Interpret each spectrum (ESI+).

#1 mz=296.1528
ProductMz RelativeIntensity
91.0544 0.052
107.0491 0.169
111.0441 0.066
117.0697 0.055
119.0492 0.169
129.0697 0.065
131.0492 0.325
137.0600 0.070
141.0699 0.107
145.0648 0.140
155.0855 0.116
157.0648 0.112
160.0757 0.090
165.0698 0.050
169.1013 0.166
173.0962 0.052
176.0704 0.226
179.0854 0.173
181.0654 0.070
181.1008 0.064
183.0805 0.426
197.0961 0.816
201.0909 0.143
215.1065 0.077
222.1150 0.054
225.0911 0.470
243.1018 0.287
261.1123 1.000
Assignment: Low-mass fragments fit 91.0544 C7H7+. No formula scored well. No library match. RT = 171 s

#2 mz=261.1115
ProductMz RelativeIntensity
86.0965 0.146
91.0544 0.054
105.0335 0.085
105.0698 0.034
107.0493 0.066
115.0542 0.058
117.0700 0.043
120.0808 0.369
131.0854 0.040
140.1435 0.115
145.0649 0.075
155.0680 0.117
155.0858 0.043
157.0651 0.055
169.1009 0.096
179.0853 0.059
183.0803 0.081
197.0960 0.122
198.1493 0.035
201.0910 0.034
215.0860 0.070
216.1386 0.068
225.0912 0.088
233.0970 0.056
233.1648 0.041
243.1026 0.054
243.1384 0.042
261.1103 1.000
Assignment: Precursor loses H2O to 243.1026, 2 H2O to 225.0912, CH2O2 + H2O to 197.0960, C6H10O4 to 115.0542. Low-mass fragments fit 155.0858 C12H11+, 120.0808 C8H10N+, 117.0700 C9H9+, 115.0542 C9H7+, 105.0698 C8H9+, 91.0544 C7H7+, 86.0965 C5H12N+. No formula scored well. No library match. RT = 178 s

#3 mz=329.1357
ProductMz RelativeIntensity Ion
79.0545 0.023 C6H7+
91.0540 0.016 C7H7+
93.0698 0.015 C7H9+
95.0856 0.018 C7H11+
97.0647 0.023 C6H9O+
105.0334 0.017 C7H5O+
105.0697 0.015 C8H9+
107.0491 0.025 C7H7O+
117.0696 0.024 C9H9+
119.0856 0.015 C9H11+
121.0646 0.013 C8H9O+
123.0419 0.020 C5H8NaO2+
123.0804 0.013 C8H11O+
133.1014 0.018 C10H13+
137.0573 0.020 C6H10NaO2+
141.0910 0.014 C8H13O2+
143.0856 0.014 C11H11+
147.0799 0.014 C10H11O+
151.0753 0.018 C9H11O2+
157.0648 0.012 C11H9O+
181.0830 0.019 C8H14NaO3+
183.0626 0.013 C7H12NaO4+
197.0779 0.017 C8H14NaO4+
209.0785 0.298 C9H14NaO4+
255.1202 0.016
285.1089 0.015 C15H18NaO4+
311.1255 0.036 C17H20NaO4+
329.1357 1.000 C17H22NaO5+ (precursor)
Assignment: Tentative composition C17H22NaO5+. (p = 0.75). RT = 180 s

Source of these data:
Organism or sample type: Marinobacter
Acquired on: Q Exactive
Preparation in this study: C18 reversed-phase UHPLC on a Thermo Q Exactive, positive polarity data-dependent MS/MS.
Title: Bacterial inhibitory zone exp 20190118
